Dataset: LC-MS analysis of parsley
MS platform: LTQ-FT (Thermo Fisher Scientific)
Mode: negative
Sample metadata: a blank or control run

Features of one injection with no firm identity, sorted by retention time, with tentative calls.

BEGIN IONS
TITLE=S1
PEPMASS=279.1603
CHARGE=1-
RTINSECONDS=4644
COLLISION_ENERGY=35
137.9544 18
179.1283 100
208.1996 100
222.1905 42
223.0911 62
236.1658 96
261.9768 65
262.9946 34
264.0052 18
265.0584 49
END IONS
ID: Best ion formula, uncertain: C16H23O4-. This scan alone may not settle the call. Some main peaks are unassigned, so the spectrum may be mixed.

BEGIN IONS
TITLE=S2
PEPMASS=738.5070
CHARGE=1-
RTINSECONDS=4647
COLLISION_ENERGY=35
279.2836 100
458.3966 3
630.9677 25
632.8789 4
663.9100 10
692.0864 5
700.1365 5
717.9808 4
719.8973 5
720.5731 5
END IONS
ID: Best ion formula, uncertain: C41H73NO8P-. Some main peaks are unassigned, so the spectrum may be mixed.

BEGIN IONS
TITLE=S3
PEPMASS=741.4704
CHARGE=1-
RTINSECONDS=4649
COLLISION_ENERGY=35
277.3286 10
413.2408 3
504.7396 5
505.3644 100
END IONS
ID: Ranked ion formulas (unconfirmed): C40H70O10P-, score 0.81. The first would be C40H71O10P as [M-H]-. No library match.

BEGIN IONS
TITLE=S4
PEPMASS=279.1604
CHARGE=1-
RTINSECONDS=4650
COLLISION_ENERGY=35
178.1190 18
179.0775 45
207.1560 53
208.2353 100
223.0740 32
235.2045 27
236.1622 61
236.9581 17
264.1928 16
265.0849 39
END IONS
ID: Best ion formula, uncertain: C16H23O4-. Some main peaks are unassigned, so the spectrum may be mixed.

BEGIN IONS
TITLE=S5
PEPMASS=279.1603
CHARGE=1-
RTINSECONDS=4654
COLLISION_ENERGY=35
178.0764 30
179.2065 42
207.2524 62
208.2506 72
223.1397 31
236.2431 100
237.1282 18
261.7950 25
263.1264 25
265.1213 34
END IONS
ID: Best ion formula, uncertain: C16H23O4-. Some main peaks are unassigned, so the spectrum may be mixed.

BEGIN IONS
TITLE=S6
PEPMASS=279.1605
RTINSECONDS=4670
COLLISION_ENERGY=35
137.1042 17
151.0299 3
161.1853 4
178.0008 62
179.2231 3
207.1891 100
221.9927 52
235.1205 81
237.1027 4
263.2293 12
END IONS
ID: Best ion formula, uncertain: C16H23O4-. This scan alone may not settle the call. Some main peaks are unassigned, so the spectrum may be mixed.

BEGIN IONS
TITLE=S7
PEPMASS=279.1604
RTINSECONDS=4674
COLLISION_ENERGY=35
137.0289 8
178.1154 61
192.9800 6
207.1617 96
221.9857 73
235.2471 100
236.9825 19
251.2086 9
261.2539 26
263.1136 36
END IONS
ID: Best ion formula, uncertain: C16H23O4-. This scan alone may not settle the call. Some main peaks are unassigned, so the spectrum may be mixed.

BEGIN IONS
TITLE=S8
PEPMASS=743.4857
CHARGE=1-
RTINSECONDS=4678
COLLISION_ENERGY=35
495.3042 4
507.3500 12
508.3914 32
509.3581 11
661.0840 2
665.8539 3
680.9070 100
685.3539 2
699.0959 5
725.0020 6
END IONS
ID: Best ion formula, uncertain: C40H72O10P-. This scan alone may not settle the call. Some main peaks are unassigned, so the spectrum may be mixed.
